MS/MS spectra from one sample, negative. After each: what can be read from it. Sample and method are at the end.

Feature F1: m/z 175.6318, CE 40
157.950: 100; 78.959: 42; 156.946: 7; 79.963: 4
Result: Reads as inorganic or metal-containing ion. The spectrum may be mixed. Retention 11.2 min.

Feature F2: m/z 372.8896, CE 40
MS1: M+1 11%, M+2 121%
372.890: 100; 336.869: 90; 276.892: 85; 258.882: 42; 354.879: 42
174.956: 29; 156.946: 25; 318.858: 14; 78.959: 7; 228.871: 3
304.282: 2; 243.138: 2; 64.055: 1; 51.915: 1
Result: Reads as inorganic or metal-containing ion. Retention 11.2 min.

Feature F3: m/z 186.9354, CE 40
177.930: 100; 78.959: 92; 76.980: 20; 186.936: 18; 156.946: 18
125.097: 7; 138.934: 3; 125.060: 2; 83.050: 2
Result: Reads as inorganic or metal-containing ion. Retention 11.2 min.

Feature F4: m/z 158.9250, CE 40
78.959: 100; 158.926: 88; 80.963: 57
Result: Reads as inorganic or metal-containing ion. Retention 11.2 min.

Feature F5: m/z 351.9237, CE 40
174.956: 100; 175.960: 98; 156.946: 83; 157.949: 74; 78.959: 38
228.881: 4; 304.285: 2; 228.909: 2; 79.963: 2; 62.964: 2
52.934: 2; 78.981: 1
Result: Reads as inorganic or metal-containing ion. Retention 11.1 min.

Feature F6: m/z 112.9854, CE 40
68.996: 100 CF3- loss of CO2; 85.029: 8; 112.985: 5 C2F3O2- precursor; 57.034: 4; 95.051: 2
69.035: 2; 51.075: 2
Result: [M-H]- of C2HF3O2, probably Trifluoroacetic acid, O=C(O)C(F)(F)F. Likely class: Carboxylic acids and derivatives. Retention 11.2 min.
Possible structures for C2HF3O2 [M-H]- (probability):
- 81% Trifluoroacetic acid, O=C(O)C(F)(F)F
- 19% other

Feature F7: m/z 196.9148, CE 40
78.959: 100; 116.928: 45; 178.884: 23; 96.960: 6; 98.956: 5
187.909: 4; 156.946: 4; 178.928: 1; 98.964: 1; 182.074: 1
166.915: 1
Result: Reads as inorganic or metal-containing ion. The spectrum may be mixed. Retention 11.1 min.

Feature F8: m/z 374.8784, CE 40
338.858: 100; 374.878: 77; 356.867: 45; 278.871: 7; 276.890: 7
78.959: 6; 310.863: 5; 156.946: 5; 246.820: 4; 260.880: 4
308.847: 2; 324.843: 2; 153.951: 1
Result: Reads as inorganic or metal-containing ion. Retention 11.2 min.

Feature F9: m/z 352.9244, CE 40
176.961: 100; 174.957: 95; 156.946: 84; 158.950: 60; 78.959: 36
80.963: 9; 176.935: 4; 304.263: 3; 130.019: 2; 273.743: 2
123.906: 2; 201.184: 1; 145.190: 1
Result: Reads as inorganic or metal-containing ion. Retention 11.1 min.

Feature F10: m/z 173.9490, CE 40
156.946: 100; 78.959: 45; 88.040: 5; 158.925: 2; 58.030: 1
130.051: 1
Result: Reads as inorganic or metal-containing ion. The spectrum may be mixed. Retention 11.2 min.

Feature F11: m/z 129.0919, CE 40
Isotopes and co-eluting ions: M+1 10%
129.092: 100 C7H13O2- precursor; 85.029: 11 C4H5O2- loss of C3H8; 59.013: 2 C2H3O2- loss of C5H10; 57.034: 2 C3H5O- loss of C4H8O; 53.075: 2
58.983: 2
Result: Likely formula C7H14O2 ([M-H]-, ion C7H13O2-). Retention 11.2 min.
Possible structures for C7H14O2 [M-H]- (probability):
- 9% 3-ethoxy-2,2-dimethyloxetane, CCOC1COC1(C)C
- 4% Hexyl formate, CCCCCCOC=O
- 87% other

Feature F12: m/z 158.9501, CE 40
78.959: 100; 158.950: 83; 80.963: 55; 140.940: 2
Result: Reads as inorganic or metal-containing ion. The spectrum may be mixed. Retention 11.2 min.

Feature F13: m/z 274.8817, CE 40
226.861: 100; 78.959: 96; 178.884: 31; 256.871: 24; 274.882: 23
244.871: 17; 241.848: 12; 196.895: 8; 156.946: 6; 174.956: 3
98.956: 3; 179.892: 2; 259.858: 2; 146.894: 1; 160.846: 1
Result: Reads as inorganic or metal-containing ion. Retention 11.2 min.

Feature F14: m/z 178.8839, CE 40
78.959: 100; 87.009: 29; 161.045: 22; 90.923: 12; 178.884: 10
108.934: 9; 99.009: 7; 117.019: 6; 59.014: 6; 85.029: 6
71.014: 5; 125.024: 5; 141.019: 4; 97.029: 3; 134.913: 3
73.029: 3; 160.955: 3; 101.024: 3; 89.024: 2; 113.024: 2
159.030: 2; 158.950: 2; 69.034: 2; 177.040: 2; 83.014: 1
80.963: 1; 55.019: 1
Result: No confident formula. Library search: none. The spectrum may be mixed. Retention 11.1 min.

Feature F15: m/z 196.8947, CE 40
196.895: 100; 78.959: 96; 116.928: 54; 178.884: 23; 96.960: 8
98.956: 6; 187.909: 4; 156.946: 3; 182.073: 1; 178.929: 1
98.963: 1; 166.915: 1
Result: Reads as inorganic or metal-containing ion. Retention 11.1 min.

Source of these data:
Mass spectrometer: Thermo Q Exactive HF-X Orbitrap
This injection: run type: pooled QC; method: data-dependent MS/MS, negative mode; chromatography: HILIC; SeQuant ZIC- pHILIC (150 x 2.1mm,5um); material: Brain
Data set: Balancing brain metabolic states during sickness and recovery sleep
